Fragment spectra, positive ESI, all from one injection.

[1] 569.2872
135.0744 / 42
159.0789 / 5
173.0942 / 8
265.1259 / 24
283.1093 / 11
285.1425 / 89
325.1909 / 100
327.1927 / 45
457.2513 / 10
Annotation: Tentative composition C36H41O6+. This scan alone may not settle the call. Some main peaks are unassigned, so the spectrum may be mixed. Elutes at 771 s.

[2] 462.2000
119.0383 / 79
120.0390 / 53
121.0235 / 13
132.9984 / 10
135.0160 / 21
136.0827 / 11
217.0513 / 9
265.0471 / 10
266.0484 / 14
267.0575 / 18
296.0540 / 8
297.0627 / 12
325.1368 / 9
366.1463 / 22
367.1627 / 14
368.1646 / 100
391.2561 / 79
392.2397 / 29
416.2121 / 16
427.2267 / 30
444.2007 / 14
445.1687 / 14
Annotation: Tentative composition C26H28N3O5+. Elutes at 774 s.

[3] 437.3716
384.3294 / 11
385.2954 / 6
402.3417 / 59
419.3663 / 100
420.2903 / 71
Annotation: Tentative composition C26H49N2O3+. This scan alone may not settle the call. Some main peaks are unassigned, so the spectrum may be mixed. Elutes at 783 s.

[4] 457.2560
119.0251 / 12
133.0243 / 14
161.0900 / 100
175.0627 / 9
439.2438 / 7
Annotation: Tentative composition C27H37O6+. Some main peaks are unassigned, so the spectrum may be mixed. Elutes at 785 s.

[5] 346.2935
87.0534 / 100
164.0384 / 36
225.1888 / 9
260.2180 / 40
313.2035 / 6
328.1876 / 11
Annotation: Ion formula C19H40NO4+; adduct and structure open. This scan alone may not settle the call. Elutes at 792 s.

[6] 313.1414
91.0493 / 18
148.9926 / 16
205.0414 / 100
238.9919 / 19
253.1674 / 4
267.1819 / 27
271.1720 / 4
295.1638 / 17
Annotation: Ion formula C19H21O4+; adduct and structure open. This scan alone may not settle the call. Some main peaks are unassigned, so the spectrum may be mixed. Elutes at 804 s.

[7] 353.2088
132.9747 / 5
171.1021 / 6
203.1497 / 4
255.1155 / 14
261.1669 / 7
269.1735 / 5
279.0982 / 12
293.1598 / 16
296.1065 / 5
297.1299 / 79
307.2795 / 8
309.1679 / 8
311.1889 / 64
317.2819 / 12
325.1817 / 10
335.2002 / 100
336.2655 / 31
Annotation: Tentative composition C23H29O3+. This scan alone may not settle the call. Some main peaks are unassigned, so the spectrum may be mixed. Elutes at 806 s.

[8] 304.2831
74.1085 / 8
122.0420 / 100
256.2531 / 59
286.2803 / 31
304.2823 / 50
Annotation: Tentative composition C17H38NO3+. This scan alone may not settle the call. Some main peaks are unassigned, so the spectrum may be mixed. Elutes at 831 s.

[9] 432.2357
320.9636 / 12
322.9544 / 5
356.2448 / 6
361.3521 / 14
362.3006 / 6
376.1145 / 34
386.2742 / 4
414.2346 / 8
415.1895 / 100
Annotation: Tentative composition C24H34NO6+. This scan alone may not settle the call. Some main peaks are unassigned, so the spectrum may be mixed. Elutes at 832 s.

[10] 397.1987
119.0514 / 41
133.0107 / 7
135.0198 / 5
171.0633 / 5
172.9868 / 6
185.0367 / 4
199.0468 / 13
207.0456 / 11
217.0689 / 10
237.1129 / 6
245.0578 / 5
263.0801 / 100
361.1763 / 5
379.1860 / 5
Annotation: Ion formula C24H29O5+; adduct and structure open. This scan alone may not settle the call. Some main peaks are unassigned, so the spectrum may be mixed. Elutes at 837 s.

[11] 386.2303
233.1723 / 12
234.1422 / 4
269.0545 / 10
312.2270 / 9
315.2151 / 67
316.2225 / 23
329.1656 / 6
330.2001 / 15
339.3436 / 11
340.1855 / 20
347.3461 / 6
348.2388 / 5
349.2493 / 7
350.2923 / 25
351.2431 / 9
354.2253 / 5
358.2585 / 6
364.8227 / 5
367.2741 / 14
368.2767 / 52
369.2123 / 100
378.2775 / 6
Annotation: Tentative composition C23H32NO4+. This scan alone may not settle the call. Some main peaks are unassigned, so the spectrum may be mixed. Elutes at 854 s.

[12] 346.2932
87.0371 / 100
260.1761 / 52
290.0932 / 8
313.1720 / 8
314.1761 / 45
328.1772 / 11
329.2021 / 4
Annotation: Tentative composition C19H40NO4+. Some main peaks are unassigned, so the spectrum may be mixed. Elutes at 858 s.

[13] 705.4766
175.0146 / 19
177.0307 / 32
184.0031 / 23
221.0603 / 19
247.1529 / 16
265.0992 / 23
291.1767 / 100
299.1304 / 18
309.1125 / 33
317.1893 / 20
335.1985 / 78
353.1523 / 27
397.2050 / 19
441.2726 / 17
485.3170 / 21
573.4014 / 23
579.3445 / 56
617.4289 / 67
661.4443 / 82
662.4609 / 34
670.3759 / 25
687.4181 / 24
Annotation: Tentative composition C37H69O12+. This scan alone may not settle the call. Elutes at 862 s.

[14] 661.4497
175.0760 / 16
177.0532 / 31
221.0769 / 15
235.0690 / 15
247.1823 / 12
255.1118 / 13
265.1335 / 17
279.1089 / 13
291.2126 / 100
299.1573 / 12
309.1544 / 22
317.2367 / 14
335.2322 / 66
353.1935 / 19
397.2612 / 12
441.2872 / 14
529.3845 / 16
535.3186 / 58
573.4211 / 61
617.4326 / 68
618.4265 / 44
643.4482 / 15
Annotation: Tentative composition C35H65O11+. This scan alone may not settle the call. Some main peaks are unassigned, so the spectrum may be mixed. Elutes at 869 s.

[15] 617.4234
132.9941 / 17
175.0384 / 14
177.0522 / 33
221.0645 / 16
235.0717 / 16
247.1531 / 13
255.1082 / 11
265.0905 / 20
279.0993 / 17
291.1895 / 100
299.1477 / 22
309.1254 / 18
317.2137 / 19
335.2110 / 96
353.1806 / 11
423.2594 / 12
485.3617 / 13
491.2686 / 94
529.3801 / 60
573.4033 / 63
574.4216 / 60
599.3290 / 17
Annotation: Ion formula C33H61O10+; adduct and structure open. This scan alone may not settle the call. Some main peaks are unassigned, so the spectrum may be mixed. Elutes at 875 s.

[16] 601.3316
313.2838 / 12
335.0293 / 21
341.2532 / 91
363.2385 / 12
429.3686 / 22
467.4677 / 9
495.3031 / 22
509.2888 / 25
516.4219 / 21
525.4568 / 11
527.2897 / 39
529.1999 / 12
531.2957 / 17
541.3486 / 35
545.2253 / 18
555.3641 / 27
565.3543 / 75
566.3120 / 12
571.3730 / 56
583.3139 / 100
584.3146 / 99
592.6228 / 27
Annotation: Ion formula C27H54O12P+; adduct and structure open. This scan alone may not settle the call. Some main peaks are unassigned, so the spectrum may be mixed. Elutes at 881 s.

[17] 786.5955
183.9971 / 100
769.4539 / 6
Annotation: Tentative composition C44H85NO8P+. Some main peaks are unassigned, so the spectrum may be mixed. Elutes at 882 s.

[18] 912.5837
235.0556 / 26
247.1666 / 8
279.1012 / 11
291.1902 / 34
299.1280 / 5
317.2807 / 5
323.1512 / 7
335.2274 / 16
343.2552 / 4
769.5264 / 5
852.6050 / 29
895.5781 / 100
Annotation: Tentative composition C45H86NO17+. This scan alone may not settle the call. Elutes at 884 s.

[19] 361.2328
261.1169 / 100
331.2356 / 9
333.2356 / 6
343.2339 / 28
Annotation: Ion formula C20H34NaO4+; adduct and structure open. This ion alone may not settle the call. Some main peaks are unassigned, so the spectrum may be mixed. Elutes at 885 s.

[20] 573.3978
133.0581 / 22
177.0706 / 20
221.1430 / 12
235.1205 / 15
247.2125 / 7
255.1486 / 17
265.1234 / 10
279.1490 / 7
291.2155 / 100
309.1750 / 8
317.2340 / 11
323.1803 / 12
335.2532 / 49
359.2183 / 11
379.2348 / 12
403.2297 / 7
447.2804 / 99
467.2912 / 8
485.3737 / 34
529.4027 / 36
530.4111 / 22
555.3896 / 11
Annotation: Tentative composition C31H57O9+. This scan alone may not settle the call. Some main peaks are unassigned, so the spectrum may be mixed. Elutes at 889 s.

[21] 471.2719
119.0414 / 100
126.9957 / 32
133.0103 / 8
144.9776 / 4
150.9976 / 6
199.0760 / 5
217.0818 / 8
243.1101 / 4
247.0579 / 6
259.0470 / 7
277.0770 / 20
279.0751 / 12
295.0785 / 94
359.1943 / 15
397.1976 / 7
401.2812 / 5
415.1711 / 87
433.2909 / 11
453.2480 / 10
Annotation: Tentative composition C28H39O6+. This scan alone may not settle the call. Some main peaks are unassigned, so the spectrum may be mixed. Elutes at 890 s.

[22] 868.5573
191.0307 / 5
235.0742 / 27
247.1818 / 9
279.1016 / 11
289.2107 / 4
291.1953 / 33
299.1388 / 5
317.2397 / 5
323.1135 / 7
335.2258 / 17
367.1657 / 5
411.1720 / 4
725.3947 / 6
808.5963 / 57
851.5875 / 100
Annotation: Ion formula C43H82NO16+; adduct and structure open. This scan alone may not settle the call. Some main peaks are unassigned, so the spectrum may be mixed. Elutes at 892 s.

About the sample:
Source: Homo sapiens
MS platform: LTQ Orbitrap Velos
Preparation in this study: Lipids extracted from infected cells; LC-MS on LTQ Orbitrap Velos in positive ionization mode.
Run details: dose: MOI 5; treatment: mock infection; material: cells; method: lipidomics, positive ionization, LTQ Orbitrap Velos; strain: 2B4; time: 48 h post-infection
Study: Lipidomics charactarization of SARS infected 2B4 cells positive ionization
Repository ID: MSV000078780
